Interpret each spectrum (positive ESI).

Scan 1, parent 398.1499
top (60-100%):
182.0497 [C6H8N5S+] 266.1060 [C10H20NO5S+ loss of C6H4N4]
mid (5-25%):
139.0405 144.0807 [C10H10N+] 183.0545 231.0703 [C11H11N4S+ loss of C5H13NO5] 248.0962 [C11H14N5S+ loss of C5H10O5] 267.1078 395.2392 396.2408
low (0-5%):
107.0496 119.0856 120.0445 121.0614 133.0629 133.0988 134.0470 [C5H4N5+] 145.0842 147.0457 152.0553 153.0567 159.1157 161.0715 165.0211 179.0358 184.0440 187.1090 194.0481 203.1159 205.0509 211.0947 227.0813 249.0934 250.0957 268.1032 [C10H14N5O4+ loss of C6H10OS] 398.1504 [C16H24N5O5S+ precursor]
-> [M+H]+ of C16H23N5O5S; best candidate, uncertain: 2-Methylthioribosyl-trans-zeatin, CSc1nc(NCC=C(C)CO)c2ncn(C3OC(CO)C(O)C3O)c2n1. Eluted at 4.0 min.
Ranked candidates for C16H23N5O5S [M+H]+: 0.66 2-Methylthioribosyl-trans-zeatin, CSc1nc(NCC=C(C)CO)c2ncn(C3OC(CO)C(O)C3O)c2n1; 0.34 something else

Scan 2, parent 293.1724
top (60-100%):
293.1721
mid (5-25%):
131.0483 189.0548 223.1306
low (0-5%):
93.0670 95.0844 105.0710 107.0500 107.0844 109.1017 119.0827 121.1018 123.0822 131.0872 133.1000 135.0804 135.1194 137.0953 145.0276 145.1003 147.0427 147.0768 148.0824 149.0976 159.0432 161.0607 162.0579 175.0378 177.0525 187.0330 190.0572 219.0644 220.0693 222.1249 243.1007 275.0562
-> By mass alone: 147.0768 C5H11N2O3+. Eluted at 4.4 min.

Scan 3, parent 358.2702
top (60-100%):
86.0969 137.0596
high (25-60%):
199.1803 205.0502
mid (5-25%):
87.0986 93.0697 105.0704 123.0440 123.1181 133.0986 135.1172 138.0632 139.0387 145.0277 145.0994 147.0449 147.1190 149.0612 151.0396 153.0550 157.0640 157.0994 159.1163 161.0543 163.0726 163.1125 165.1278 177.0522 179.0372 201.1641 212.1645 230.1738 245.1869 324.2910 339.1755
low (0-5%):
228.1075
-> By mass alone: 165.1278 C11H17O+, 153.0550 C8H9O3+, 139.0387 C7H7O3+, 135.1172 C10H15+, 123.0440 C7H7O2+, 105.0704 C8H9+, 93.0697 C7H9+, 86.0969 C5H12N+. Ranked ion formulas (unconfirmed): C18H36N3O4+ 0.50. Eluted at 3.9 min.

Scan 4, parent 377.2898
top (60-100%):
109.1012 [C8H13+] 119.0858 [C9H11+] 121.1012 [C9H13+] 123.1165 [C9H15+] 133.1013 [C10H13+] 135.0807 [C9H11O+]
high (25-60%):
81.0707 [C6H9+] 93.0701 [C7H9+] 95.0493 [C6H7O+] 95.0856 [C7H11+] 105.0694 [C8H9+] 107.0855 [C8H11+] 109.0646 [C7H9O+] 135.1171 [C10H15+] 137.1322 [C10H17+] 145.1009 [C11H13+] 147.1171 [C11H15+] 149.1320 [C11H17+] 151.1113 [C10H15O+] 153.1261 159.1169 [C12H15+] 179.1068 [C11H15O2+ loss of C9H26O4]
mid (5-25%):
97.0659 111.0800 [C7H11O+] 131.0867 137.0958 [C9H13O+] 139.1114 [C9H15O+] 143.0851 [C11H11+] 149.0964 [C10H13O+] 161.0973 161.1328 [C12H17+] 163.1120 [C11H15O+] 175.1496 189.1635 [C14H21+ loss of C6H20O6] 287.2389 305.2476 [C20H33O2+ loss of H8O4]
-> Tentative composition C20H41O6+. Eluted at 4.3 min.

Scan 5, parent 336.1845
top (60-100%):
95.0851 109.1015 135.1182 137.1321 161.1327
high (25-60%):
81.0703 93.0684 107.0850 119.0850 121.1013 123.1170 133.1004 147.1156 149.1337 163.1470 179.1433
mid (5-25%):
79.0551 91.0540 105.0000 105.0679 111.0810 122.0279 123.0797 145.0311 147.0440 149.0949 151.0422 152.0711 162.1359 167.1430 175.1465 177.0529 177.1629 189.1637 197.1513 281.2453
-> By mass alone: 167.1430 C11H19O+, 161.1327 C12H17+, 137.1321 C10H17+, 123.1170 C9H15+, 121.1013 C9H13+, 111.0810 C7H11O+, 109.1015 C8H13+, 95.0851 C7H11+, 91.0540 C7H7+, 81.0703 C6H9+. Eluted at 4.0 min.

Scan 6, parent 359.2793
top (60-100%):
109.1011 [C8H13+] 119.0852 [C9H11+] 121.1017 [C9H13+] 151.0384
high (25-60%):
81.0704 [C6H9+] 93.0701 [C7H9+] 95.0493 [C6H7O+] 95.0853 [C7H11+] 105.0709 [C8H9+] 107.0855 [C8H11+] 109.0639 [C7H9O+] 123.1161 [C9H15+] 133.1007 [C10H13+] 135.0806 [C9H11O+] 135.1160 [C10H15+] 137.0579 145.1016 [C11H13+] 147.1167 [C11H15+] 149.1332 [C11H17+] 151.1132 161.1317 [C12H17+ loss of C8H22O5]
mid (5-25%):
69.0710 97.0635 111.0802 [C7H11O+] 117.0713 131.0842 137.0937 137.1293 139.1134 157.1026 159.1154 161.0956 [C11H13O+ loss of C9H26O4] 163.1135 169.1224 [C10H17O2+ loss of C10H22O3] 214.0487 357.2574
-> Likely formula C20H38O5 ([M+H]+, ion C20H39O5+). Class: Prenol lipids. Eluted at 4.2 min.

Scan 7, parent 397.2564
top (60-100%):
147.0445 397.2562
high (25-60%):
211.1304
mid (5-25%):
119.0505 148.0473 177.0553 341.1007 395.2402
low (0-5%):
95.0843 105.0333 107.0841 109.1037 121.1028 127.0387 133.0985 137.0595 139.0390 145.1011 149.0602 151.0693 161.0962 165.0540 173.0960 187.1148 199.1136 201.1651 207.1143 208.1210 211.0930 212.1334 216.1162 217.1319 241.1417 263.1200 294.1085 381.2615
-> Ranked ion formulas (unconfirmed): C20H38NaO6+ 0.10. Eluted at 4.3 min.

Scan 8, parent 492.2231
top (60-100%):
124.0391 [C6H6NO2+] 147.1171 [C11H15+] 286.0919 [C12H16NO7+]
high (25-60%):
119.0854 [C9H11+] 207.1382 [C13H19O2+] 268.0818 [C12H14NO6+]
mid (5-25%):
105.0703 [C8H9+] 106.0287 [C6H4NO+] 107.0846 [C8H11+] 109.0278 [C6H5O2+] 109.0654 [C7H9O+] 112.0762 [C6H10NO+] 121.1011 [C9H13+] 123.0806 [C8H11O+] 123.1170 [C9H15+] 125.0432 145.0999 148.1200 149.0959 [C10H13O+] 151.0751 [C9H11O2+] 163.1115 [C11H15O+] 165.1268 [C11H17O+] 171.1171 [C13H15+] 177.0551 [C10H9O3+] 189.1287 208.1421 226.0722 250.0700 269.0858 287.0965 328.1545 [C19H22NO4+ loss of C6H12O5] 331.0806 [C17H15O7+ loss of C8H19NO2] 332.0846 373.0928
low (0-5%):
131.0862 [C10H11+] 277.1880
-> Tentative composition C25H34NO9+. Eluted at 4.0 min.

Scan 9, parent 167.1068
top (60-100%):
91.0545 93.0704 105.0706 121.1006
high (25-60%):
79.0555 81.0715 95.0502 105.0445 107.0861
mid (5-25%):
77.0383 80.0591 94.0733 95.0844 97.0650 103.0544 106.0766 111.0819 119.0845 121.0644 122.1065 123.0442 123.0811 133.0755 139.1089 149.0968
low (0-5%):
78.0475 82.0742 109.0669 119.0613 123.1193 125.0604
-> Losses from the precursor: CH2O2 to 121.1006, C2H4O2 to 107.0861. By mass alone: 123.0442 C7H7O2+, 121.0644 C8H9O+, 97.0650 C6H9O+, 93.0704 C7H9+, 91.0545 C7H7+, 77.0383 C6H5+. Eluted at 4.0 min.

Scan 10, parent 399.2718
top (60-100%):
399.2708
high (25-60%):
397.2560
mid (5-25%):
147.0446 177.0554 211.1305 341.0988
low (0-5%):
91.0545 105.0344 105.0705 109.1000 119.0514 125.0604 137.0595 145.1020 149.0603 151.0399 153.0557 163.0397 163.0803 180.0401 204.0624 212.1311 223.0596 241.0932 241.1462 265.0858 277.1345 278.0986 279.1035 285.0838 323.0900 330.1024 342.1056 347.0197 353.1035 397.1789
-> Tentative composition C20H40NaO6+. Eluted at 4.3 min.

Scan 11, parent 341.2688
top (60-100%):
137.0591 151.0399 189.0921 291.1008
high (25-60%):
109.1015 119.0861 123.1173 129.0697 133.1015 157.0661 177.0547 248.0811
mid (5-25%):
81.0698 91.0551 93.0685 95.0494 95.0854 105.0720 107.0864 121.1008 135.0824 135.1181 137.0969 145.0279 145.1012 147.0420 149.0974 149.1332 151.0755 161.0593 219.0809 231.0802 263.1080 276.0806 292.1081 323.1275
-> Tentative composition C20H37O4+. Eluted at 4.2 min.

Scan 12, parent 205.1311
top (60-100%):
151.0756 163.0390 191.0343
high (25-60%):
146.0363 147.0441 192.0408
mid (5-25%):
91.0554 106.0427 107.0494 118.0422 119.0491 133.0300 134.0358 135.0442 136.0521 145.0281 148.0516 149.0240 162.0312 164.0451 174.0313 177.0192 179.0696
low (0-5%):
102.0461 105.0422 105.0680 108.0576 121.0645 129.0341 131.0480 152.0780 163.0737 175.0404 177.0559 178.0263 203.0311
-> Unknown. Eluted at 4.1 min.

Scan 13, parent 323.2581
top (60-100%):
189.0553
high (25-60%):
107.0858 [C8H11+] 109.1019 [C8H13+] 123.1161 [C9H15+] 133.1022 [C10H13+ loss of C10H22O3] 135.0811 [C9H11O+ loss of C11H24O2] 135.1167 [C10H15+ loss of C10H20O3]
mid (5-25%):
81.0702 [C6H9+] 91.0543 [C7H7+] 93.0704 [C7H9+] 95.0487 [C6H7O+] 95.0845 97.0636 105.0706 [C8H9+] 111.0803 [C7H11O+] 119.0848 [C9H11+] 121.0670 121.1017 [C9H13+] 131.0464 131.0869 134.0613 145.1010 [C11H13+ loss of C9H22O3] 147.1160 [C11H15+ loss of C9H20O3] 148.0760 149.0958 [C10H13O+ loss of C10H22O2] 149.1335 151.1101 153.1279 [C10H17O+ loss of C10H18O2] 159.1179 [C12H15+ loss of C8H20O3] 161.1291 171.1176 [C13H15+ loss of C7H20O3] 177.0544 189.1664 190.0612 243.1038 261.1123
-> Composition C20H35O3+; not identified further. Eluted at 4.3 min.

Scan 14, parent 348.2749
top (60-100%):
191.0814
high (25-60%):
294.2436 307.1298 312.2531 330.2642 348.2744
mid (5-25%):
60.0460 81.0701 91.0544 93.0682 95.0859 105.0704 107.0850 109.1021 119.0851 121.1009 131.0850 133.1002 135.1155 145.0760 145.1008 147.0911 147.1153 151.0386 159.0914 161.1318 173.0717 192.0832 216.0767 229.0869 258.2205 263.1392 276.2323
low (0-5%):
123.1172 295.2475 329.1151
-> Tentative composition C18H38NO5+. Much of the strong signal is not assigned to this ion. Eluted at 3.9 min.

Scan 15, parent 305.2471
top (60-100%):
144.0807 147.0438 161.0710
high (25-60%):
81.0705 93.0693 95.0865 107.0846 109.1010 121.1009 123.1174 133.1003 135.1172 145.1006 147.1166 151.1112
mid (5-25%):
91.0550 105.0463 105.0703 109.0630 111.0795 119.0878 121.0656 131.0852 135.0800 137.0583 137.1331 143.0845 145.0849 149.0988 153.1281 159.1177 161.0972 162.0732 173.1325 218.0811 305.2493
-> Tentative composition C20H33O2+. This ion alone may not settle the call. Eluted at 4.3 min.

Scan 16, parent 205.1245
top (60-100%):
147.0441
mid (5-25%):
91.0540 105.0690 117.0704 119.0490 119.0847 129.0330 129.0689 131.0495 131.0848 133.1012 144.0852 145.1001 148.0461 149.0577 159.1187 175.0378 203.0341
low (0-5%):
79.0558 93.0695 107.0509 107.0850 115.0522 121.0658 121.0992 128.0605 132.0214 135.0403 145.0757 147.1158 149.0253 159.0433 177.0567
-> By mass alone: 117.0704 C9H9+. Eluted at 4.1 min.

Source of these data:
Source given for the study: food metagenome
Mass spectrometer: maXis
Preparation in this study: Standard ethanol extraction; C18 reversed-phase UHPLC; Bruker maXis Impact QTOF, positive polarity data-dependent LC-MS/MS.
This injection: extract: ethanol; method: dilution 1x
Dataset: GFOP - Food - Plate16 fruit/veg
